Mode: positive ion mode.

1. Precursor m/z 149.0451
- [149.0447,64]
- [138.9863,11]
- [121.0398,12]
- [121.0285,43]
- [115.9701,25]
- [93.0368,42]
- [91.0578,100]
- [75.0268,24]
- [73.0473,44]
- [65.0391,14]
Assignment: Unassigned. Retention 2.3 min.

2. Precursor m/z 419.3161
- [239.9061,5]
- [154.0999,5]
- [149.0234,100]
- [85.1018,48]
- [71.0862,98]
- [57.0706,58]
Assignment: C26H43O4+; most likely C26H42O4 as [M+H]+. No structure assigned. Retention 2.5 min.
Chance of each structure for C26H42O4 [M+H]+: 0.30 Diisononyl phthalate, CC(C)CCCCCCOC(=O)c1ccccc1C(=O)OCCCCCCC(C)C | 0.05 Bis(3,5,5-trimethylhexyl) phthalate, CC(CCOC(=O)c1ccccc1C(=O)OCCC(C)CC(C)(C)C)CC(C)(C)C | 0.03 bis(2,4-dimethylheptyl) benzene-1,2-dicarboxylate, CCCC(C)CC(C)COC(=O)c1ccccc1C(=O)OCC(C)CC(C)CCC | 0.62 other
Assigned peaks: 57.0706 = C4H9+ | 71.0862 = C5H11+ | 85.1018 = C6H13+ | 149.0234 = C8H5O3+

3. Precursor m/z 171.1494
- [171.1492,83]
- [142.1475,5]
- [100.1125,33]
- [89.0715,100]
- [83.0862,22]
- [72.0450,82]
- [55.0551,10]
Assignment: C9H19N2O+; most likely C9H18N2O as [M+H]+. No structure assigned. Retention 2.6 min.
Chance of each structure for C9H18N2O [M+H]+: 0.28 3-Cyclohexyl-1,1-dimethylurea, CN(C)C(=O)NC1CCCCC1 | 0.72 other
Assigned peaks: 55.0551 = C4H7+ | 72.0450 = C3H6NO+ | 83.0862 = C6H11+ | 89.0715 = C3H9N2O+ | 100.1125 = C6H14N+ | 171.1492 = precursor

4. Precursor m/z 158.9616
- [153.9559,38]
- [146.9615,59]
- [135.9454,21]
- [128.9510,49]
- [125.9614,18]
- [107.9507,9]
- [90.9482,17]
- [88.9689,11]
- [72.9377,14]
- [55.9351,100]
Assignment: Reads as inorganic or metal-containing ion. Retention 2.4 min.

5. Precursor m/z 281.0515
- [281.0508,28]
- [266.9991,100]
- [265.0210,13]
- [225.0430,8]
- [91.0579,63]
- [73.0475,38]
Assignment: Reads as siloxane background ion. Retention 2.6 min.

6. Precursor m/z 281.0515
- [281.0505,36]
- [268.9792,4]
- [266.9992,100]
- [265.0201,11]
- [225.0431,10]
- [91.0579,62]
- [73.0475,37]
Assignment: Reads as siloxane background ion. Retention 2.6 min.

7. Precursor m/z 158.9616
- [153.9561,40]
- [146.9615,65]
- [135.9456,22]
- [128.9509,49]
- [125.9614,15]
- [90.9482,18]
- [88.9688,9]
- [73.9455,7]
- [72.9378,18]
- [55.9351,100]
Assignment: Reads as inorganic or metal-containing ion. Retention 2.5 min.

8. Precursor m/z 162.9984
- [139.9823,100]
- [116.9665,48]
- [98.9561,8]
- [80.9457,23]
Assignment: Reads as inorganic or metal-containing ion. Retention 2.4 min.

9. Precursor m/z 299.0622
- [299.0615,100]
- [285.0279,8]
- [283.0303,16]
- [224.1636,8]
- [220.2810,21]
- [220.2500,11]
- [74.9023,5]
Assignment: Ion formula probably C12H16N2O3PS+. This scan alone may not settle the call. Retention 2.6 min.

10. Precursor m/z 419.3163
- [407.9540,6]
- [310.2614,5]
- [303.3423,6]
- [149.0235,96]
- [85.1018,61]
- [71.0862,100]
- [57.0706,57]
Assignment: C26H43O4+; most likely C26H42O4 as [M+H]+. No structure assigned. Retention 2.3 min.
Chance of each structure for C26H42O4 [M+H]+: 0.30 Diisononyl phthalate, CC(C)CCCCCCOC(=O)c1ccccc1C(=O)OCCCCCCC(C)C | 0.05 Bis(3,5,5-trimethylhexyl) phthalate, CC(CCOC(=O)c1ccccc1C(=O)OCCC(C)CC(C)(C)C)CC(C)(C)C | 0.03 bis(2,4-dimethylheptyl) benzene-1,2-dicarboxylate, CCCC(C)CC(C)COC(=O)c1ccccc1C(=O)OCC(C)CC(C)CCC | 0.62 other
Assigned peaks: 57.0706 = C4H9+ | 71.0862 = C5H11+ | 85.1018 = C6H13+ | 149.0235 = C8H5O3+

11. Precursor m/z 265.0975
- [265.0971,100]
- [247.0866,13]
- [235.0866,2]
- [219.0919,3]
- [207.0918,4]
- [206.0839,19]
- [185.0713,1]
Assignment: [M+H]+ of C16H12N2O2, probably Perlolyrine, OCc1ccc(-c2nccc3c2[nH]c2ccccc23)o1. Retention 2.4 min.
Chance of each structure for C16H12N2O2 [M+H]+: 0.74 Perlolyrine, OCc1ccc(-c2nccc3c2[nH]c2ccccc23)o1 | 0.26 other
Assigned peaks: 185.0713 = C11H9N2O+ | 206.0839 = C14H10N2+• | 207.0918 = C14H11N2+ | 219.0919 = C15H11N2+ | 235.0866 = C15H11N2O+ | 247.0866 = C16H11N2O+ | 265.0971 = precursor

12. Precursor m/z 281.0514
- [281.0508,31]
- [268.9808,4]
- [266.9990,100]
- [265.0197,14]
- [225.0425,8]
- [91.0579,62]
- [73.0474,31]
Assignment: Reads as siloxane background ion. Retention 2.5 min.

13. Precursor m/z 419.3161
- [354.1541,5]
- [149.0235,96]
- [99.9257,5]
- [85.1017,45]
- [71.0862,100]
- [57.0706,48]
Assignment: C26H43O4+; most likely C26H42O4 as [M+H]+. No structure assigned. Retention 2.6 min.
Chance of each structure for C26H42O4 [M+H]+: 0.30 Diisononyl phthalate, CC(C)CCCCCCOC(=O)c1ccccc1C(=O)OCCCCCCC(C)C | 0.05 Bis(3,5,5-trimethylhexyl) phthalate, CC(CCOC(=O)c1ccccc1C(=O)OCCC(C)CC(C)(C)C)CC(C)(C)C | 0.03 bis(2,4-dimethylheptyl) benzene-1,2-dicarboxylate, CCCC(C)CC(C)COC(=O)c1ccccc1C(=O)OCC(C)CC(C)CCC | 0.62 other
Assigned peaks: 57.0706 = C4H9+ | 71.0862 = C5H11+ | 85.1017 = C6H13+ | 149.0235 = C8H5O3+

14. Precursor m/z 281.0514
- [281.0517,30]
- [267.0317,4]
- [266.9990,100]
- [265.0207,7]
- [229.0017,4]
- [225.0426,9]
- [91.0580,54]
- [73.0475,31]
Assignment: Reads as siloxane background ion. Retention 2.3 min.

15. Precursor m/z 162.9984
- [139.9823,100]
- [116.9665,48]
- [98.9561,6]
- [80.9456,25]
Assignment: Reads as inorganic or metal-containing ion. Retention 2.6 min.

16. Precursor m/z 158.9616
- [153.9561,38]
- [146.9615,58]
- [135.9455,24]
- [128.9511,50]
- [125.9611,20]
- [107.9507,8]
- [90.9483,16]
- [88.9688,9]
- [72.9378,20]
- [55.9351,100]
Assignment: Reads as inorganic or metal-containing ion. Retention 2.6 min.

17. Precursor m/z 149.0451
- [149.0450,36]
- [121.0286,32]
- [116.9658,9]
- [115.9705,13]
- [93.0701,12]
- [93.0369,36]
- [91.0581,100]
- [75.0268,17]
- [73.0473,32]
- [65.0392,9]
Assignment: Unknown. Retention 2.7 min.

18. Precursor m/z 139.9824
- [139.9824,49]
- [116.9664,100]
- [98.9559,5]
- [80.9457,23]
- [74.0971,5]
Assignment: Reads as inorganic or metal-containing ion. Retention 2.3 min.

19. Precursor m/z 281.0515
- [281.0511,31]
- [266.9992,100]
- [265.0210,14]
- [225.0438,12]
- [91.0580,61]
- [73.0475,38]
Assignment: Reads as siloxane background ion. Retention 2.4 min.

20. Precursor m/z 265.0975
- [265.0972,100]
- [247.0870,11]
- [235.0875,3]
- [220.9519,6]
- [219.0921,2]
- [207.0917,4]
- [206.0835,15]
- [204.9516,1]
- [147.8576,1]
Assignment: [M+H]+ of C16H12N2O2, probably Perlolyrine, OCc1ccc(-c2nccc3c2[nH]c2ccccc23)o1. Retention 2.5 min.
Chance of each structure for C16H12N2O2 [M+H]+: 0.71 Perlolyrine, OCc1ccc(-c2nccc3c2[nH]c2ccccc23)o1 | 0.29 other
Assigned peaks: 206.0835 = C14H10N2+• | 207.0917 = C14H11N2+ | 219.0921 = C15H11N2+ | 235.0875 = C15H11N2O+ | 247.0870 = C16H11N2O+ | 265.0972 = precursor

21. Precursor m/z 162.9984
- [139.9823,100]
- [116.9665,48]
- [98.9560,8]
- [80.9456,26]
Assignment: Reads as inorganic or metal-containing ion. Retention 2.5 min.

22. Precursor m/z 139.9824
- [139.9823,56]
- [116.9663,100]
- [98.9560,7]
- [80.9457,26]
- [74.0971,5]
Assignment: Reads as inorganic or metal-containing ion. Retention 2.4 min.

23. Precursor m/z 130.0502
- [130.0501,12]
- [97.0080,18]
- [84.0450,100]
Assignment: C5H8NO3+; most likely C5H7NO3 as [M+H]+. No structure assigned. Retention 2.4 min.
Chance of each structure for C5H7NO3 [M+H]+: 0.27 Pyroglutamic acid, O=C1CCC(C(=O)O)N1 | 0.73 other
Assigned peaks: 84.0450 = C4H6NO+ | 130.0501 = precursor

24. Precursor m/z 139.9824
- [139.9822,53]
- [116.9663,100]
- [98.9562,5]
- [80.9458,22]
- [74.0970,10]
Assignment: Reads as inorganic or metal-containing ion. Retention 2.6 min.

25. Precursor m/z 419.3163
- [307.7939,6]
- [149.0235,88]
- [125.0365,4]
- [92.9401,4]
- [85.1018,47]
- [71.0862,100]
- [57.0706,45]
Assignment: C26H43O4+; most likely C26H42O4 as [M+H]+. No structure assigned. Retention 2.2 min.
Chance of each structure for C26H42O4 [M+H]+: 0.30 Diisononyl phthalate, CC(C)CCCCCCOC(=O)c1ccccc1C(=O)OCCCCCCC(C)C | 0.05 Bis(3,5,5-trimethylhexyl) phthalate, CC(CCOC(=O)c1ccccc1C(=O)OCCC(C)CC(C)(C)C)CC(C)(C)C | 0.03 bis(2,4-dimethylheptyl) benzene-1,2-dicarboxylate, CCCC(C)CC(C)COC(=O)c1ccccc1C(=O)OCC(C)CC(C)CCC | 0.62 other
Assigned peaks: 57.0706 = C4H9+ | 71.0862 = C5H11+ | 85.1018 = C6H13+ | 149.0235 = C8H5O3+

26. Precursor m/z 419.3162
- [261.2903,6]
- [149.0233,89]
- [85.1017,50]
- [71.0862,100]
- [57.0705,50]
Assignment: C26H43O4+; most likely C26H42O4 as [M+H]+. No structure assigned. Retention 2.4 min.
Chance of each structure for C26H42O4 [M+H]+: 0.30 Diisononyl phthalate, CC(C)CCCCCCOC(=O)c1ccccc1C(=O)OCCCCCCC(C)C | 0.05 Bis(3,5,5-trimethylhexyl) phthalate, CC(CCOC(=O)c1ccccc1C(=O)OCCC(C)CC(C)(C)C)CC(C)(C)C | 0.03 bis(2,4-dimethylheptyl) benzene-1,2-dicarboxylate, CCCC(C)CC(C)COC(=O)c1ccccc1C(=O)OCC(C)CC(C)CCC | 0.62 other
Assigned peaks: 57.0705 = C4H9+ | 71.0862 = C5H11+ | 85.1017 = C6H13+ | 149.0233 = C8H5O3+

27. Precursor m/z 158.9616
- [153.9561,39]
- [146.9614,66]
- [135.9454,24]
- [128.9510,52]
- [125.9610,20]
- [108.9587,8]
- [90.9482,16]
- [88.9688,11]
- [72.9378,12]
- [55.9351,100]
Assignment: Reads as inorganic or metal-containing ion. Retention 2.5 min.

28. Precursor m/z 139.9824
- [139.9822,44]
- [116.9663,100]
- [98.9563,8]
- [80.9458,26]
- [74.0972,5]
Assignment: Reads as inorganic or metal-containing ion. Retention 2.5 min.

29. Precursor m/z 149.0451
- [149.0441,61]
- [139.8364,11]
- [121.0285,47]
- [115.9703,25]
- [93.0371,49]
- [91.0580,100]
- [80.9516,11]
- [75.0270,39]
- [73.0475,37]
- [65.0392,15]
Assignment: Unassigned. Retention 2.5 min.

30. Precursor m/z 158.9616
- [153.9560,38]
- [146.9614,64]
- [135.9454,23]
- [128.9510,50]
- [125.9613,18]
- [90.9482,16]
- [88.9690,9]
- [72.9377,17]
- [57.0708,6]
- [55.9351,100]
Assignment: Reads as inorganic or metal-containing ion. Retention 2.3 min.

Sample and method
Listed for the study as a whole: Botrytis cinerea, Bacillus subtilis
MS platform: Q Exactive HF
Sample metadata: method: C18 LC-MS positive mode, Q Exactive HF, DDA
Dataset: Botrytis-Bacillus - Interaction
Accession: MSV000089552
